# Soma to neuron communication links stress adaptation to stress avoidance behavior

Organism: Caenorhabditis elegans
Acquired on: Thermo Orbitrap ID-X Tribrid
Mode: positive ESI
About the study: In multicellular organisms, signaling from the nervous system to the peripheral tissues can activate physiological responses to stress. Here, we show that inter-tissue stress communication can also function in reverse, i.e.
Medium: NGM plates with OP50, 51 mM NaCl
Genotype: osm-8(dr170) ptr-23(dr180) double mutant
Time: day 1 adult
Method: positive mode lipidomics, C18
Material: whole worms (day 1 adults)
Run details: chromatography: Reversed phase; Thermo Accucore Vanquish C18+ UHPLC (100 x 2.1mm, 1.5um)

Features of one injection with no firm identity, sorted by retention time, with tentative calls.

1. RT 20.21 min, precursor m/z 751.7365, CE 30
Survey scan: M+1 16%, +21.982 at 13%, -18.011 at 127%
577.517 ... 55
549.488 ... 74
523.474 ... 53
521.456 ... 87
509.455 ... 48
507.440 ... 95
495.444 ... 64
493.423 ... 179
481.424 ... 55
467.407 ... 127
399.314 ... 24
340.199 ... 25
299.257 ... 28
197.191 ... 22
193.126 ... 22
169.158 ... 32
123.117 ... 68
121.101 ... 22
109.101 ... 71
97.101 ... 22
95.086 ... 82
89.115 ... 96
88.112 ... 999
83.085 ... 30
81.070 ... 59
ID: Tentative composition C48H96NO4+. What was isolated is the M+1 isotope of that ion.

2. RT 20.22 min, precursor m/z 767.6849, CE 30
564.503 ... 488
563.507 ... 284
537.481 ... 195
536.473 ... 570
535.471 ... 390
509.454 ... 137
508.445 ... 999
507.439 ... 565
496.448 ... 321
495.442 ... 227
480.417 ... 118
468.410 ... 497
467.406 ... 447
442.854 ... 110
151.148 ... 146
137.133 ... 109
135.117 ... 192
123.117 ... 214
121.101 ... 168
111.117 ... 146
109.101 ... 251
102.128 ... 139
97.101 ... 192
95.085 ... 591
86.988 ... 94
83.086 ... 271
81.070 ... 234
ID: Low-mass fragments fit 151.148 C11H19+, 121.101 C9H13+, 111.117 C8H15+, 109.101 C8H13+, 102.128 C6H16N+, 97.101 C7H13+, 95.085 C7H11+, 83.086 C6H11+, 81.070 C6H9+. No formula scored well. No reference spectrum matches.

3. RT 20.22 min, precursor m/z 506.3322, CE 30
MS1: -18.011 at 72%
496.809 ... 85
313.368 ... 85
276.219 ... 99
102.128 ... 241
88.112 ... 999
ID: Low-mass fragments fit 102.128 C6H16N+, 88.112 C5H14N+. No formula scored well. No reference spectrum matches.

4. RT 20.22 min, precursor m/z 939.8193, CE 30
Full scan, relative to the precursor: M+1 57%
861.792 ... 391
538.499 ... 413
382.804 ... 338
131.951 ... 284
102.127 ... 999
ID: Tentative composition C60H108NO6+. What was isolated is the M+1 isotope of that ion.

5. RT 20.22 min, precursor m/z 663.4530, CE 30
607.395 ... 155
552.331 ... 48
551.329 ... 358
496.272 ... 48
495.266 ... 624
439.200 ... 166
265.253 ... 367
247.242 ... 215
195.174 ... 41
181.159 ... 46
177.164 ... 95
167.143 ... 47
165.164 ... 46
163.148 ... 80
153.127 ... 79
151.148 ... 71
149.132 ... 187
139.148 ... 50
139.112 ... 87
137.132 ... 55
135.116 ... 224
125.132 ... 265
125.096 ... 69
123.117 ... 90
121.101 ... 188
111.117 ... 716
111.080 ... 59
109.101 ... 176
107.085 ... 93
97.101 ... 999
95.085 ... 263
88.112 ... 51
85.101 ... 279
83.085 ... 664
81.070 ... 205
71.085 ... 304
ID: [M+H]+ of C42H63O4P, probably Tris(2,4-di-tert-butylphenyl)phosphate, CC(C)(C)c1ccc(OP(=O)(Oc2ccc(C(C)(C)C)cc2C(C)(C)C)Oc2ccc(C(C)(C)C)cc2C(C)(C)C)c(C(C)(C)C)c1. This scan alone may not settle the call. The spectrum may be mixed.
Candidates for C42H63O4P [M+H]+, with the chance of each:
  0.74 Tris(2,4-di-tert-butylphenyl)phosphate, CC(C)(C)c1ccc(OP(=O)(Oc2ccc(C(C)(C)C)cc2C(C)(C)C)Oc2ccc(C(C)(C)C)cc2C(C)(C)C)c(C(C)(C)C)c1
  0.04 tris(3,5-ditert-butylphenyl) phosphate, CC(C)(C)c1cc(OP(=O)(Oc2cc(C(C)(C)C)cc(C(C)(C)C)c2)Oc2cc(C(C)(C)C)cc(C(C)(C)C)c2)cc(C(C)(C)C)c1
  0.22 something else
Peak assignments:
  71.085 = C5H11+
  81.070 = C6H9+
  83.085 = C6H11+
  85.101 = C6H13+
  95.085 = C7H11+
  97.101 = C7H13+
  107.085 = C8H11+
  109.101 = C8H13+
  111.080 = C7H11O+
  111.117 = C8H15+
  121.101 = C9H13+
  123.117 = C9H15+
  125.096 = C8H13O+
  125.132 = C9H17+
  135.116 = C10H15+
  137.132 = C10H17+
  139.112 = C9H15O+
  139.148 = C10H19+
  149.132 = C11H17+
  151.148 = C11H19+
  153.127 = C10H17O+
  163.148 = C12H19+
  165.164 = C12H21+
  167.143 = C11H19O+
  177.164 = C13H21+
  181.159 = C12H21O+
  195.174 = C13H23O+
  247.242 = C18H31+
  265.253 = C18H33O+
  495.266 = C30H40O4P+ loss of C12H24
  551.329 = C34H48O4P+ loss of C8H16

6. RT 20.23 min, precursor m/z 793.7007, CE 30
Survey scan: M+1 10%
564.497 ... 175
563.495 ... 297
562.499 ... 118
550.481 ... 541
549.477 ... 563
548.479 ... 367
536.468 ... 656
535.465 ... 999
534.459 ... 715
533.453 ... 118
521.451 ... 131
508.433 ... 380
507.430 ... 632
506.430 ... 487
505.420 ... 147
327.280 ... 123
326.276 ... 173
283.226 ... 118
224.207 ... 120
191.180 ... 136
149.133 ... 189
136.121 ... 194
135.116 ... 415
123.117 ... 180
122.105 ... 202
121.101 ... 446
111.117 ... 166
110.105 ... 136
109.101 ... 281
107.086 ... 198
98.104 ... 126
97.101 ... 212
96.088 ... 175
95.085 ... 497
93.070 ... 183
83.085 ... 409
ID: Low-mass fragments fit 123.117 C9H15+, 121.101 C9H13+, 111.117 C8H15+, 109.101 C8H13+, 107.086 C8H11+, 97.101 C7H13+, 95.085 C7H11+, 93.070 C7H9+, 83.085 C6H11+. No formula scored well. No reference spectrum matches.

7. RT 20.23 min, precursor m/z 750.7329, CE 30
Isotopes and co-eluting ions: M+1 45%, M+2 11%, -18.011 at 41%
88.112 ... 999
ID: Tentative composition C48H96NO4+. This scan alone may not settle the call.

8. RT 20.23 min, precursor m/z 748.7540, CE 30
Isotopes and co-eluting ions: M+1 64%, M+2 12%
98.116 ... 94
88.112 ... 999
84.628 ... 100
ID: Tentative composition C49H98NO3+. This scan alone may not settle the call.
Peak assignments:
  88.112 = C5H14N+

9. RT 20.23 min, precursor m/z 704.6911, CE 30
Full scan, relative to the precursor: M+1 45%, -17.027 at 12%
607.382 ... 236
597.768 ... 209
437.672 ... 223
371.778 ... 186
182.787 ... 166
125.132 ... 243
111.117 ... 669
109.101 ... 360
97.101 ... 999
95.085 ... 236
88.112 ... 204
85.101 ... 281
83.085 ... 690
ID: Likely the lipid Cer 46:2;O2 (C46H89NO3, [M+H]+).
Peak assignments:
  83.085 = C6H11+
  85.101 = C6H13+
  88.112 = C5H14N+
  95.085 = C7H11+
  97.101 = C7H13+
  109.101 = C8H13+
  111.117 = C8H15+
  125.132 = C9H17+

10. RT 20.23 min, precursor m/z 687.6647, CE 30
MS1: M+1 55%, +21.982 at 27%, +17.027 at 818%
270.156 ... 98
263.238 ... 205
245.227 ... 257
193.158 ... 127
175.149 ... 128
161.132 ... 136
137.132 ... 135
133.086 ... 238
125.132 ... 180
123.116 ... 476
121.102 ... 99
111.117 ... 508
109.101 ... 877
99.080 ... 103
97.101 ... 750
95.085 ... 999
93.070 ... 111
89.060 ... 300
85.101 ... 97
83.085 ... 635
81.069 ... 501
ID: C46H87O3+; most likely C46H86O3 as [M+H]+. No structure assigned.
Peak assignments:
  81.069 = C6H9+
  83.085 = C6H11+
  85.101 = C6H13+
  93.070 = C7H9+
  95.085 = C7H11+
  97.101 = C7H13+
  99.080 = C6H11O+
  109.101 = C8H13+
  111.117 = C8H15+
  123.116 = C9H15+
  125.132 = C9H17+
  137.132 = C10H17+
  161.132 = C12H17+
  193.158 = C13H21O+

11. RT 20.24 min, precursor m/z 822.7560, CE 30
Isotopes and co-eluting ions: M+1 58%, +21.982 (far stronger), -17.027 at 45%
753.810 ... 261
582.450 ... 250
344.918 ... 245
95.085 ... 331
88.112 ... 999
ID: Composition C51H100NO6+; not identified further. This scan alone may not settle the call.
Peak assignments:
  95.085 = C7H11+

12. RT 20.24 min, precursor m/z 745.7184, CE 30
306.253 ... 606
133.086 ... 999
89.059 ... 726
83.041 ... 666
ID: Tentative composition C48H93N2O3+. Another ion of the same compound would help confirm this. The spectrum may be mixed.

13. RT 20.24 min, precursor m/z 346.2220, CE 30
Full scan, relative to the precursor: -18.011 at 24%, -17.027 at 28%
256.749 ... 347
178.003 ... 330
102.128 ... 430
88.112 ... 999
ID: Tentative composition C17H32NO6+. This scan alone may not settle the call.
Peak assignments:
  88.112 = C5H14N+
  102.128 = C6H16N+

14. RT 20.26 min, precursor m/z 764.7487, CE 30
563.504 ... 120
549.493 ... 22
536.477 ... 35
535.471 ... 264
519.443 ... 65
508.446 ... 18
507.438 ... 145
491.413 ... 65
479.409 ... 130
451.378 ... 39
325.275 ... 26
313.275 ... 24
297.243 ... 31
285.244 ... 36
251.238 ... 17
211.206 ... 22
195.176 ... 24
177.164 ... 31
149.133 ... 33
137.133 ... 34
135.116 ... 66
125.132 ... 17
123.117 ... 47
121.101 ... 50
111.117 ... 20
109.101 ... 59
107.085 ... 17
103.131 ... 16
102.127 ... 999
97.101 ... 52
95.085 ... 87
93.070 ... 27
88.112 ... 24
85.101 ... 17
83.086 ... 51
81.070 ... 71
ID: Tentative composition C49H98NO4+. The spectrum may be mixed.
Peak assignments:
  81.070 = C6H9+
  83.086 = C6H11+
  95.085 = C7H11+
  97.101 = C7H13+
  109.101 = C8H13+
  121.101 = C9H13+
  123.117 = C9H15+
  135.116 = C10H15+

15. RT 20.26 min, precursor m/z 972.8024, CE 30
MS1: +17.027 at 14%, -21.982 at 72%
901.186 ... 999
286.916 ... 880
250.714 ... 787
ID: Composition C63H106NO6+; not identified further. This scan alone may not settle the call. Some main peaks are unassigned, so the spectrum may be mixed.

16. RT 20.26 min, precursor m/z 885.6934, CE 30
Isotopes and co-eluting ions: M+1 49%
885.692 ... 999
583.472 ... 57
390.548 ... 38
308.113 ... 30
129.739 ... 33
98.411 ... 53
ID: Composition C56H94NaO6+; not identified further. This scan alone may not settle the call.
